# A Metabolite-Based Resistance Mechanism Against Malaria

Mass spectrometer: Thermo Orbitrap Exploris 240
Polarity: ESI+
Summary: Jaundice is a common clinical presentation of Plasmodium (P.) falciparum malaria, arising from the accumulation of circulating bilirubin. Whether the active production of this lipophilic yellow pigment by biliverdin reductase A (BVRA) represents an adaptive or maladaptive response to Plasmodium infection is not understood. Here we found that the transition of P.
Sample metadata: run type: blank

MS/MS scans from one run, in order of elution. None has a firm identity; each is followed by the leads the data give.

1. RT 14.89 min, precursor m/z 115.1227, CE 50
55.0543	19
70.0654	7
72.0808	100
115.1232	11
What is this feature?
Likely formula C6H14N2 ([M+H]+, ion C6H15N2+).
Ranked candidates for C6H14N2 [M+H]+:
2,4,5-trimethylimidazolidine, CC1NC(C)C(C)N1, p=0.05
2-methyl-1,3-diazepane, CC1NCCCCN1, p=0.04
N'-ethenylbutane-1,4-diamine, C=CNCCCCN, p=0.04
2-(aziridin-1-yl)-2-methylpropan-1-amine, CC(C)(CN)N1CC1, p=0.03
other, p=0.84
Fragment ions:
55.0543 C4H7+ (loss of C2H8N2)
70.0654 C4H8N+ (loss of C2H7N)
72.0808 C4H10N+ (loss of C2H5N)
115.1232 C6H15N2+ precursor

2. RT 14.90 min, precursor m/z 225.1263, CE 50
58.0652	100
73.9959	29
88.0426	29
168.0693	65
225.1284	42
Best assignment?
Ion formula probably C8H21N2O3S+.
Fragment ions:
58.0652 C3H8N+ (loss of C5H13NO3S)
168.0693 C5H14NO3S+ (loss of C3H7N)
225.1284 C8H21N2O3S+ precursor

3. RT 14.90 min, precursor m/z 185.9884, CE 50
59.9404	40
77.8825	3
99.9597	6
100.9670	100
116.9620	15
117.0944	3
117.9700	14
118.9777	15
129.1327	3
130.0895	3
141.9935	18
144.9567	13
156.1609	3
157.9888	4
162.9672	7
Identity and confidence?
Likely inorganic or metal-containing ion. The spectrum may be mixed.

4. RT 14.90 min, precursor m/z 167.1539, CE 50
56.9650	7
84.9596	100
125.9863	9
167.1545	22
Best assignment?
Likely inorganic or metal-containing ion. The spectrum may be mixed.

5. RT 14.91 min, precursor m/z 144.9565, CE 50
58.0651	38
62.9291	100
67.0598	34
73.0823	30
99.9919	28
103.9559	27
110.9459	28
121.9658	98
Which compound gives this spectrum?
Likely inorganic or metal-containing ion.

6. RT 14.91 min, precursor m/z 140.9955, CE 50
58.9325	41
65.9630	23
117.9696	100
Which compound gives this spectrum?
Likely inorganic or metal-containing ion. This scan alone may not settle the call.

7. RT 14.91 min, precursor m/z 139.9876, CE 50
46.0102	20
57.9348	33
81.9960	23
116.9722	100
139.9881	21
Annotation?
Likely inorganic or metal-containing ion.

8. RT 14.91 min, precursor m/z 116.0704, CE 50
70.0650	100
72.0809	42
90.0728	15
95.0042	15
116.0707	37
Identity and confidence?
Likely formula C5H9NO2 ([M+H]+, ion C5H10NO2+). Class: Carboxylic acids and derivatives. The spectrum may be mixed.
Ranked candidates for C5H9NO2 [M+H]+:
Proline, O=C(O)C1CCCN1, p=0.26
3-amino-4,4-dimethyloxetan-2-one, CC1(C)OC(=O)C1N, p=0.03
Allylglycine, C=CCC(N)C(=O)O, p=0.03
other, p=0.68
Fragment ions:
70.0650 C4H8N+ (loss of CH2O2)
72.0809 C4H10N+ (loss of CO2)
116.0707 C5H10NO2+ precursor

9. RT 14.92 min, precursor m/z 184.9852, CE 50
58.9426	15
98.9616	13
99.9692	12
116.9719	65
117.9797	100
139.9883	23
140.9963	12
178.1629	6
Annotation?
Likely inorganic or metal-containing ion.

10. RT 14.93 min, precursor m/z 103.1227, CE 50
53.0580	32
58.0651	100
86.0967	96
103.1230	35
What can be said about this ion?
Likely formula C5H14N2 ([M+H]+, ion C5H15N2+).
Ranked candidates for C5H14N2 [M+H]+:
2-methylbutane-1,1-diamine, CCC(C)C(N)N, p=0.26
Dimethylaminopropylamine, CN(C)CCCN, p=0.21
N-Isopropylethylenediamine, CC(C)NCCN, p=0.14
other, p=0.39
Fragment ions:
58.0651 C3H8N+ (loss of C2H7N)
86.0967 C5H12N+ (loss of NH3)
103.1230 C5H15N2+ precursor

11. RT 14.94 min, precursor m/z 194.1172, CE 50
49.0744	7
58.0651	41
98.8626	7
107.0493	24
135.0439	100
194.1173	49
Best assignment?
Precursor loses C3H9N to 135.0439.

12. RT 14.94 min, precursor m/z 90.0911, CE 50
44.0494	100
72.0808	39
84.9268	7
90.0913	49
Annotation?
Likely formula C4H11NO ([M+H]+, ion C4H12NO+). Class: Organonitrogen compounds. The spectrum may be mixed.
Ranked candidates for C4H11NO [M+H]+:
Dimethylethanolamine, CN(C)CCO, p=0.30
2-(ethylamino)ethanol, CCNCCO, p=0.04
other, p=0.66
Fragment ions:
44.0494 C2H6N+ (loss of C2H6O)
72.0808 C4H10N+ (loss of H2O)
90.0913 C4H12NO+ precursor

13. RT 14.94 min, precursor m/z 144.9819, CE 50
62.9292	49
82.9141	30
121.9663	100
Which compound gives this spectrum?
Likely inorganic or metal-containing ion. This scan alone may not settle the call. The spectrum may be mixed.

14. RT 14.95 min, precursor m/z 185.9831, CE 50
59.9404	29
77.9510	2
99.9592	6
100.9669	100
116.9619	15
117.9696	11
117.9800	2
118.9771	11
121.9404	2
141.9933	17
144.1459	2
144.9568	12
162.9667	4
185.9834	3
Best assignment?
Likely inorganic or metal-containing ion.

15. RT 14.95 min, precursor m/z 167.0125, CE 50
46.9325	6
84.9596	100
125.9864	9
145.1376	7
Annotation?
Likely inorganic or metal-containing ion.

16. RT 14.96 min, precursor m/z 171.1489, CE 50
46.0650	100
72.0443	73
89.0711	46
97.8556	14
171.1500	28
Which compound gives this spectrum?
Likely formula C9H18N2O ([M+H]+, ion C9H19N2O+). Class: Organic carbonic acids and derivatives.
Fragment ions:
46.0650 C2H8N+ (loss of C7H11NO)
72.0443 C3H6NO+ (loss of C6H13N)
89.0711 C3H9N2O+ (loss of C6H10)
171.1500 C9H19N2O+ precursor
